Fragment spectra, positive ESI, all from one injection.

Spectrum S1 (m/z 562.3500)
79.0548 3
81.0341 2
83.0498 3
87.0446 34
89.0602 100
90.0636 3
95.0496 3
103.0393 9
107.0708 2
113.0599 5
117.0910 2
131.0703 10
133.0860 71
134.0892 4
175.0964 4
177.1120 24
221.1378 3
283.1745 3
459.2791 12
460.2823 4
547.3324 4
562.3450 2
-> By mass alone: 103.0393 C4H7O3+, 89.0602 C4H9O2+, 87.0446 C4H7O2+. Often a marker: 89.0602 (polyethylene glycol unit); isomers are possible. Observed at 154 s.

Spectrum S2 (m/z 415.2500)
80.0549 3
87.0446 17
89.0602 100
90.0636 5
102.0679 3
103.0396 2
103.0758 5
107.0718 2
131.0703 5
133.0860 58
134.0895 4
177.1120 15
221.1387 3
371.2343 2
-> By mass alone: 103.0758 C5H11O2+, 89.0602 C4H9O2+, 87.0446 C4H7O2+. Often a marker: 89.0602 (polyethylene glycol unit); isomers are possible. Observed at 155 s.

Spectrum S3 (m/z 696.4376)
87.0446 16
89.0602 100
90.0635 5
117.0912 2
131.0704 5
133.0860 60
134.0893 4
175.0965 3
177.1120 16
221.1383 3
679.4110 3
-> [M+NH4]+ of C30H62O16, probably HO-PEG15-OH, OCCOCCOCCOCCOCCOCCOCCOCCOCCOCCOCCOCCOCCOCCOCCO. Likely class: Organooxygen compounds. Observed at 155 s.
Possible structures for C30H62O16 [M+NH4]+ (probability): HO-PEG15-OH, OCCOCCOCCOCCOCCOCCOCCOCCOCCOCCOCCOCCOCCOCCOCCO (0.89); none of these (0.11)
Peak assignments: 131.0704 C6H11O3+; 89.0602 C4H9O2+ (*CCOCCO); 87.0446 C4H7O2+

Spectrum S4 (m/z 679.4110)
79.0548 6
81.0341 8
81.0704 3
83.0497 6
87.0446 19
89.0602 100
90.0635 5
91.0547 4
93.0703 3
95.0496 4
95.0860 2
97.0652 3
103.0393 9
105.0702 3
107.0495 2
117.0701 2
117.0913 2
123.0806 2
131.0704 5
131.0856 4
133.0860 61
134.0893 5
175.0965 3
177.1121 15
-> [M+H]+ of C30H62O16, probably HO-PEG15-OH, OCCOCCOCCOCCOCCOCCOCCOCCOCCOCCOCCOCCOCCOCCOCCO. Likely class: Organooxygen compounds. Observed at 156 s.
Possible structures for C30H62O16 [M+H]+ (probability): HO-PEG15-OH, OCCOCCOCCOCCOCCOCCOCCOCCOCCOCCOCCOCCOCCOCCOCCO (0.83); none of these (0.17)
Peak assignments: 131.0856 C10H11+; 131.0704 C6H11O3+; 103.0393 C4H7O3+; 95.0496 C6H7O+; 89.0602 C4H9O2+ (*CCOCCO); 87.0446 C4H7O2+; 83.0497 C5H7O+; 81.0341 C5H5O+; 79.0548 C6H7+

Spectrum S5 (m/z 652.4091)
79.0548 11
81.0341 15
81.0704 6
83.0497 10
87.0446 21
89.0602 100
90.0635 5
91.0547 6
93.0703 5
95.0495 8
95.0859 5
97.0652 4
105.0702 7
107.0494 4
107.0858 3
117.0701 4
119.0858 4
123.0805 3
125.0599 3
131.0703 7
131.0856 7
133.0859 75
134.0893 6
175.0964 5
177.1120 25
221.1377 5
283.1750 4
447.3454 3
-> [M+NH4]+ of C28H58O15, probably HO-PEG14-OH, OCCOCCOCCOCCOCCOCCOCCOCCOCCOCCOCCOCCOCCOCCO. Observed at 157 s.
Possible structures for C28H58O15 [M+NH4]+ (probability): HO-PEG14-OH, OCCOCCOCCOCCOCCOCCOCCOCCOCCOCCOCCOCCOCCOCCO (0.79); none of these (0.21)
Peak assignments: 283.1750 C12H27O7+ (*OCCOCCOCCOCCOCCOCCO); 175.0964 C8H15O4+; 131.0856 C10H11+; 131.0703 C6H11O3+; 107.0494 C7H7O+; 105.0702 C8H9+; 97.0652 C6H9O+; 95.0859 C7H11+; 95.0495 C6H7O+; 93.0703 C7H9+; 91.0547 C7H7+; 89.0602 C4H9O2+ (*CCOCCO); 87.0446 C4H7O2+; 83.0497 C5H7O+; 81.0704 C6H9+; 81.0341 C5H5O+; 79.0548 C6H7+

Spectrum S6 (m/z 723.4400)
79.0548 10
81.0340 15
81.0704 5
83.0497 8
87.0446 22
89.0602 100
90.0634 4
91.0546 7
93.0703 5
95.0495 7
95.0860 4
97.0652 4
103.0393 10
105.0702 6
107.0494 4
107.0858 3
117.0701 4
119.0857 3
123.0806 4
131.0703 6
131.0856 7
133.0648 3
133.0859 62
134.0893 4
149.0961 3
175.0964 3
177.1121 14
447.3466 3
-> [M+H]+ of C32H66O17; best candidate, uncertain: HO-PEG16-OH, OCCOCCOCCOCCOCCOCCOCCOCCOCCOCCOCCOCCOCCOCCOCCOCCO. This scan alone may not settle the call. Observed at 159 s.
Possible structures for C32H66O17 [M+H]+ (probability): HO-PEG16-OH, OCCOCCOCCOCCOCCOCCOCCOCCOCCOCCOCCOCCOCCOCCOCCOCCO (0.60); none of these (0.40)
Peak assignments: 131.0856 C10H11+; 131.0703 C6H11O3+; 107.0494 C7H7O+; 105.0702 C8H9+; 103.0393 C4H7O3+; 95.0860 C7H11+; 95.0495 C6H7O+; 93.0703 C7H9+; 91.0546 C7H7+; 89.0602 C4H9O2+; 87.0446 C4H7O2+; 83.0497 C5H7O+; 81.0704 C6H9+; 81.0340 C5H5O+; 79.0548 C6H7+

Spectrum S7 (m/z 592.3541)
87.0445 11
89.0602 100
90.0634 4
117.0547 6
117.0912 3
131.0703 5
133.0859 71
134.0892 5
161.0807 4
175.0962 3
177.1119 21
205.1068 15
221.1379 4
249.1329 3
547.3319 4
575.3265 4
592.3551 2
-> Ion C25H54NO14+, likely [M+NH4]+ of C25H50O14; structure open. Observed at 159 s.
Possible structures for C25H50O14 [M+NH4]+ (probability): O=C(O)CCOCCOCCOCCOCCOCCOCCOCCOCCOCCOCCOCCO (0.13); O=COCCOCCOCCOCCOCCOCCOCCOCCOCCOCCOCCOCCO (in silico) (0.12); COC(=O)COCCOCCOCCOCCOCCOCCOCCOCCOCCOCCOCCO (0.09); none of these (0.66)
Peak assignments: 592.3551 C25H54NO14+ (precursor); 205.1068 C9H17O5+; 131.0703 C6H11O3+; 117.0547 C5H9O3+; 89.0602 C4H9O2+; 87.0445 C4H7O2+

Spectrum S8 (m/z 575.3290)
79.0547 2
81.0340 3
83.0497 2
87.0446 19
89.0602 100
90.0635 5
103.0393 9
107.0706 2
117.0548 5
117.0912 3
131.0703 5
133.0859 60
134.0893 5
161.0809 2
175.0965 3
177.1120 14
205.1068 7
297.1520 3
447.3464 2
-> Best ion formula, uncertain: C25H51O14+. This ion alone may not settle the call. Observed at 159 s.
Peak assignments: 205.1068 C9H17O5+; 131.0703 C6H11O3+; 117.0548 C5H9O3+; 103.0393 C4H7O3+; 89.0602 C4H9O2+; 87.0446 C4H7O2+

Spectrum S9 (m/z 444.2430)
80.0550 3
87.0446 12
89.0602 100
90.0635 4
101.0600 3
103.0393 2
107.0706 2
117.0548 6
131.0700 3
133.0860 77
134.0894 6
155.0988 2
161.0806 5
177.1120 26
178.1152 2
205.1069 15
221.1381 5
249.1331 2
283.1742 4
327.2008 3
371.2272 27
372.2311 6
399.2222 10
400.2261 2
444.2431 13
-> Best ion formula, uncertain: C18H38NO11+. Observed at 160 s.
Possible structures for C18H34O11 [M+NH4]+ (probability): O=C(O)CCOCCOCCOCCOCCOCCOCCOCCC(=O)O (0.24); O=CC(=O)OCCOCCOCCOCCOCCOCCOCCOCCO (in silico) (0.04); none of these (0.72)
Peak assignments: 444.2431 C18H38NO11+ (precursor); 399.2222 C17H35O10+ loss of CH3NO; 371.2272 C16H35O9+ loss of C2H3NO2; 221.1381 C10H21O5+; 205.1069 C9H17O5+; 161.0806 C7H13O4+; 117.0548 C5H9O3+; 89.0602 C4H9O2+; 87.0446 C4H7O2+

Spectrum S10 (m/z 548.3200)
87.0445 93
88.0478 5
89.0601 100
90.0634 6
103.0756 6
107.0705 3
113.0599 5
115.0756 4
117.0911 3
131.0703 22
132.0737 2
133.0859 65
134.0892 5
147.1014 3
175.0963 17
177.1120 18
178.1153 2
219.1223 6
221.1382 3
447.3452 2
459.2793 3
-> By mass alone: 103.0756 C5H11O2+, 89.0601 C4H9O2+, 87.0445 C4H7O2+. Often a marker: 89.0601 (polyethylene glycol unit); isomers are possible. Formula candidates: C30H46NO8+ (score 0.20, explains 86%). Observed at 162 s.

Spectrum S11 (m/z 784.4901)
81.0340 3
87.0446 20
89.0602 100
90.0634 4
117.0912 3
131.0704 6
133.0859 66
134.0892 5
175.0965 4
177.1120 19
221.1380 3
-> [M+NH4]+ of C34H70O18, probably HO-PEG17-OH, OCCOCCOCCOCCOCCOCCOCCOCCOCCOCCOCCOCCOCCOCCOCCOCCOCCO. Observed at 162 s.
Possible structures for C34H70O18 [M+NH4]+ (probability): HO-PEG17-OH, OCCOCCOCCOCCOCCOCCOCCOCCOCCOCCOCCOCCOCCOCCOCCOCCOCCO (0.87); none of these (0.13)
Peak assignments: 175.0965 C8H15O4+; 131.0704 C6H11O3+; 89.0602 C4H9O2+ (*CCOCCO); 87.0446 C4H7O2+

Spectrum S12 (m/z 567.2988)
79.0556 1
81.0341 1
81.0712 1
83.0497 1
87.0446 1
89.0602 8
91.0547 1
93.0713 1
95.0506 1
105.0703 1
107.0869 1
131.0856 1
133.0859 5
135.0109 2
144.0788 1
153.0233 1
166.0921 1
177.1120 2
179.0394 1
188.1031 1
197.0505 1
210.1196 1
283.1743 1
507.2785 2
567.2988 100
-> Ion C24H48NaO13+, likely [M+Na]+ of C24H48O13; structure open. This ion alone may not settle the call. Observed at 162 s.
Peak assignments: 567.2988 C24H48NaO13+ (precursor); 507.2785 C22H44NaO11+ loss of C2H4O2; 131.0856 C10H11+; 105.0703 C8H9+; 91.0547 C7H7+; 89.0602 C4H9O2+; 87.0446 C4H7O2+; 83.0497 C5H7O+; 81.0341 C5H5O+

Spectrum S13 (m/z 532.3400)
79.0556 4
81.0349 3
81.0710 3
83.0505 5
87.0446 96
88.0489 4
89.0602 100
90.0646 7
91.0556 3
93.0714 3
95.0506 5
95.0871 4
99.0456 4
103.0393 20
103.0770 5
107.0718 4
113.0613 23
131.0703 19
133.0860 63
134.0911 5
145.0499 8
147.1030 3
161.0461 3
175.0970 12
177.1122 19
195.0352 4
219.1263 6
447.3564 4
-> Best ion formula, uncertain: C24H51O12+. The selected precursor is its M+1 isotope peak. Observed at 163 s.

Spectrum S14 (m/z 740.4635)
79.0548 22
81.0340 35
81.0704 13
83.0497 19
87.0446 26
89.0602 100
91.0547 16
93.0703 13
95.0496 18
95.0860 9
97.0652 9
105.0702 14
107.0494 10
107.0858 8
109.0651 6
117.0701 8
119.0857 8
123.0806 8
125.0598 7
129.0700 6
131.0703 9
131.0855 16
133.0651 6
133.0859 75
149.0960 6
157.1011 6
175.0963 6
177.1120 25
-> Likely HO-PEG16-OH, OCCOCCOCCOCCOCCOCCOCCOCCOCCOCCOCCOCCOCCOCCOCCOCCO or a close isomer (C32H66O17, [M+NH4]+). Observed at 164 s.
Possible structures for C32H66O17 [M+NH4]+ (probability): HO-PEG16-OH, OCCOCCOCCOCCOCCOCCOCCOCCOCCOCCOCCOCCOCCOCCOCCOCCO (0.27); none of these (0.73)
Peak assignments: 175.0963 C8H15O4+; 157.1011 C12H13+; 149.0960 C10H13O+; 133.0651 C9H9O+; 131.0855 C10H11+; 131.0703 C6H11O3+; 129.0700 C10H9+; 125.0598 C7H9O2+; 123.0806 C8H11O+; 119.0857 C9H11+; 117.0701 C9H9+; 109.0651 C7H9O+; 107.0858 C8H11+; 107.0494 C7H7O+; 105.0702 C8H9+; 97.0652 C6H9O+; 95.0860 C7H11+; 95.0496 C6H7O+; 93.0703 C7H9+; 91.0547 C7H7+; 89.0602 C4H9O2+; 87.0446 C4H7O2+; 83.0497 C5H7O+; 81.0704 C6H9+; 81.0340 C5H5O+; 79.0548 C6H7+

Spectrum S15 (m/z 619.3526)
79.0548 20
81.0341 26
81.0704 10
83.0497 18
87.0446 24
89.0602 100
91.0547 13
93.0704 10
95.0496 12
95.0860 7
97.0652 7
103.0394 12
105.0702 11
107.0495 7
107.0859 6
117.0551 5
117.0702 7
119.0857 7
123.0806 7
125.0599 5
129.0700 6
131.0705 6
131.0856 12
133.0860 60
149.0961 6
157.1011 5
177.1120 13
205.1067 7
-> Ion C27H55O15+, likely [M+H]+ of C27H54O15; structure open. Observed at 164 s.
Possible structures for C27H54O15 [M+H]+ (probability): COC(=O)COCCOCCOCCOCCOCCOCCOCCOCCOCCOCCOCCOCCO (0.12); none of these (0.88)
Peak assignments: 205.1067 C9H17O5+; 157.1011 C12H13+; 149.0961 C10H13O+; 131.0856 C10H11+; 131.0705 C6H11O3+; 129.0700 C10H9+; 125.0599 C7H9O2+; 123.0806 C8H11O+; 119.0857 C9H11+; 117.0702 C9H9+; 117.0551 C5H9O3+; 107.0859 C8H11+; 107.0495 C7H7O+; 105.0702 C8H9+; 103.0394 C4H7O3+; 97.0652 C6H9O+; 95.0860 C7H11+; 95.0496 C6H7O+; 93.0704 C7H9+; 91.0547 C7H7+; 89.0602 C4H9O2+; 87.0446 C4H7O2+; 83.0497 C5H7O+; 81.0704 C6H9+; 81.0341 C5H5O+; 79.0548 C6H7+

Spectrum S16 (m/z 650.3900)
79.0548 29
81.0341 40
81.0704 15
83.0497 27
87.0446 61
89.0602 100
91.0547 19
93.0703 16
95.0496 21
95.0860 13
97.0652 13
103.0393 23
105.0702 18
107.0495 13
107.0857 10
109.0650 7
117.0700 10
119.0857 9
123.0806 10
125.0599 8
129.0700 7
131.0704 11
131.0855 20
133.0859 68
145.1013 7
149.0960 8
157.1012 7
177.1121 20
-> Best ion formula, uncertain: C35H56NO10+. Observed at 165 s.
Peak assignments: 157.1012 C12H13+; 149.0960 C10H13O+; 145.1013 C11H13+; 131.0855 C10H11+; 131.0704 C6H11O3+; 129.0700 C10H9+; 125.0599 C7H9O2+; 123.0806 C8H11O+; 119.0857 C9H11+; 117.0700 C9H9+; 109.0650 C7H9O+; 107.0857 C8H11+; 107.0495 C7H7O+; 105.0702 C8H9+; 103.0393 C4H7O3+; 97.0652 C6H9O+; 95.0860 C7H11+; 95.0496 C6H7O+; 93.0703 C7H9+; 91.0547 C7H7+; 87.0446 C4H7O2+; 83.0497 C5H7O+; 81.0704 C6H9+; 81.0341 C5H5O+; 79.0548 C6H7+

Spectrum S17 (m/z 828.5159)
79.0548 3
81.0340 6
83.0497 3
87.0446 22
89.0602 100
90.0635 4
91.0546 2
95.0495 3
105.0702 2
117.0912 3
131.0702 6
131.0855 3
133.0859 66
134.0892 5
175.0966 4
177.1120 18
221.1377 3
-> [M+NH4]+ of C36H74O19; best candidate, uncertain: OCCOCCOCCOCCOCCOCCOCCOCCOCCOCCOCCOCCOCCOCCOCCOCCOCCOCCO. Observed at 165 s.
Possible structures for C36H74O19 [M+NH4]+ (probability): OCCOCCOCCOCCOCCOCCOCCOCCOCCOCCOCCOCCOCCOCCOCCOCCOCCOCCO (0.69); none of these (0.31)
Peak assignments: 175.0966 C8H15O4+; 131.0702 C6H11O3+; 89.0602 C4H9O2+; 87.0446 C4H7O2+; 81.0340 C5H5O+

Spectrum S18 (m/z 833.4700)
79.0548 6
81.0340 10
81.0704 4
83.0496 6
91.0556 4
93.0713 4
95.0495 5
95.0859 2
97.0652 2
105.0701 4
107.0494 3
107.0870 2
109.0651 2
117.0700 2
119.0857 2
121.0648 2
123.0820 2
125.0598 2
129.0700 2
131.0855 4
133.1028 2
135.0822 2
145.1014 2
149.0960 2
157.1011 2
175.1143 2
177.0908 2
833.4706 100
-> [M+Na]+ of C36H74O19; best candidate, uncertain: OCCOCCOCCOCCOCCOCCOCCOCCOCCOCCOCCOCCOCCOCCOCCOCCOCCOCCO. This ion alone may not settle the call. Observed at 166 s.
Peak assignments: 833.4706 C36H74NaO19+ (precursor); 177.0908 C11H13O2+; 157.1011 C12H13+; 149.0960 C10H13O+; 145.1014 C11H13+; 131.0855 C10H11+; 129.0700 C10H9+; 125.0598 C7H9O2+; 121.0648 C8H9O+; 119.0857 C9H11+; 117.0700 C9H9+; 109.0651 C7H9O+; 107.0494 C7H7O+; 105.0701 C8H9+; 97.0652 C6H9O+; 95.0859 C7H11+; 95.0495 C6H7O+; 83.0496 C5H7O+; 81.0704 C6H9+; 81.0340 C5H5O+; 79.0548 C6H7+

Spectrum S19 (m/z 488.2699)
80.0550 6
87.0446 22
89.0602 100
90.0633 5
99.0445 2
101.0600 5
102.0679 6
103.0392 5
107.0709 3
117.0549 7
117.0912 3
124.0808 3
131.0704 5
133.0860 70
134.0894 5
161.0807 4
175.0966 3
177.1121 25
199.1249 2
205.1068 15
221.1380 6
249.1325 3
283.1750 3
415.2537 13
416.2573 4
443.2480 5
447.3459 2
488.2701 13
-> Best ion formula, uncertain: C20H42NO12+. This spectrum alone may not be enough to confirm it. Observed at 166 s.
Possible structures for C20H38O12 [M+NH4]+ (probability): COC(=O)COCCOCCOCCOCCOCCOCCOCCOCC(=O)OC (0.16); O=C(O)CCOCCOCCOCCOCCOCCOCCOCCOCCC(=O)O (0.13); none of these (0.71)
Peak assignments: 488.2701 C20H42NO12+ (precursor); 443.2480 C19H39O11+ loss of CH3NO; 415.2537 C18H39O10+ loss of C2H3NO2; 221.1380 C10H21O5+; 205.1068 C9H17O5+; 161.0807 C7H13O4+; 131.0704 C6H11O3+; 117.0549 C5H9O3+; 103.0392 C4H7O3+; 101.0600 C5H9O2+; 89.0602 C4H9O2+; 87.0446 C4H7O2+

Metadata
Species: Homo sapiens
MS platform: Q Exactive
Study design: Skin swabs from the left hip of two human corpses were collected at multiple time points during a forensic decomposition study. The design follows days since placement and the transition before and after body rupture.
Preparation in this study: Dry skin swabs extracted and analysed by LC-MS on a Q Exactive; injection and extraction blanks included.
Clinical group: pre rupture
Material: skin swab, left hip (dry swab)
Time: 4 days since placement
Dataset: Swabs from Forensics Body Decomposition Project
